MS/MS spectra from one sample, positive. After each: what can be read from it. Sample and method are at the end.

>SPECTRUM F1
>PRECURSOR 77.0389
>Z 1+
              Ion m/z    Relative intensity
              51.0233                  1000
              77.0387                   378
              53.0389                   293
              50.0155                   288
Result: Best ion formula, uncertain: C6H5+. May be an in-source fragment. Estimated probability 0.67. Retention time: 10.3 min. CE 57.

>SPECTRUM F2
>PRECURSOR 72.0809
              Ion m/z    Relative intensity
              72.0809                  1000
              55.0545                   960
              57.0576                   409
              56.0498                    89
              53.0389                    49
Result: Ion C4H10N+, likely [M+H]+ of C4H9N; structure open. Estimated probability 0.92. Retention time: 10.8 min. CE 57.
Chance of each structure: 0.42 Pyrrolidine, C1CCNC1 as [M+H]+; 0.05 1-amino-2-methylpropan-2-ol, CC(C)(O)CN as [M+H-H2O]+; 0.53 something else

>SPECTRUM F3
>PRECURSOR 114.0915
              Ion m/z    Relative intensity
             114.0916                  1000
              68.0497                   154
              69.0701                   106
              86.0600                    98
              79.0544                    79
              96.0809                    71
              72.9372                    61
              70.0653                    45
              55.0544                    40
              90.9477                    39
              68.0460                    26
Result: Ion C6H12NO+, likely [M+H]+ of C6H11NO; structure open. Estimated probability 0.72. The spectrum may be mixed. Retention time: 11.2 min. CE 57.
Chance of each structure: 0.10 Aminocaproic acid, NCCCCCC(=O)O as [M+H-H2O]+; 0.06 Leucine, CC(C)CC(N)C(=O)O as [M+H-H2O]+; 0.04 Caprolactam, OC1=NCCCCC1 as [M+H]+; 0.80 something else

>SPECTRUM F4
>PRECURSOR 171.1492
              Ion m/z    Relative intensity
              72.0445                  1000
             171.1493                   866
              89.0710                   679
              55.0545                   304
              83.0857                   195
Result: Ion C9H19N2O+, likely [M+H]+ of C9H18N2O; structure open. Estimated probability 0.90. Retention time: 11.3 min. CE 57.
Chance of each structure for C9H18N2O [M+H]+: 0.28 3-Cyclohexyl-1,1-dimethylurea, CN(C)C(=O)NC1CCCCC1; 0.72 something else

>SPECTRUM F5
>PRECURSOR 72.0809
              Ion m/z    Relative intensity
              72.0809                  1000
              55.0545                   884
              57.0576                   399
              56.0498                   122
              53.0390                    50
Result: Ion C4H10N+, likely [M+H]+ of C4H9N; structure open. Estimated probability 0.91. Retention time: 11.4 min. CE 57.
Chance of each structure: 0.42 Pyrrolidine, C1CCNC1 as [M+H]+; 0.05 1-amino-2-methylpropan-2-ol, CC(C)(O)CN as [M+H-H2O]+; 0.53 something else

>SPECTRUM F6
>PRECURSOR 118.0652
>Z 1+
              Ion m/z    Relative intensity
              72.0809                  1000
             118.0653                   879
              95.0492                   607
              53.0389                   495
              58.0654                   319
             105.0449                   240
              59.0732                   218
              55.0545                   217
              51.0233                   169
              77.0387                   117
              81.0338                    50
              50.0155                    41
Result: Peaks explained: 77.0387 C6H5+, 53.0389 C4H5+, 51.0233 C4H3+. Ion formula C8H8N+; adduct and structure open. The spectrum may be mixed. Retention time: 12.0 min. CE 57.

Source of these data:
Study organism: Eggerthella lenta
Instrument: Thermo Q Exactive HF hybrid Orbitrap
This injection: strain: 2243; chromatography: HILIC; ACQUITY UPLC BEH Amide (150 x 2.1mm,1.7um); material: Bacterial culture supernatant; time point: TP4; sample: R_2243_TP4i_1
Project: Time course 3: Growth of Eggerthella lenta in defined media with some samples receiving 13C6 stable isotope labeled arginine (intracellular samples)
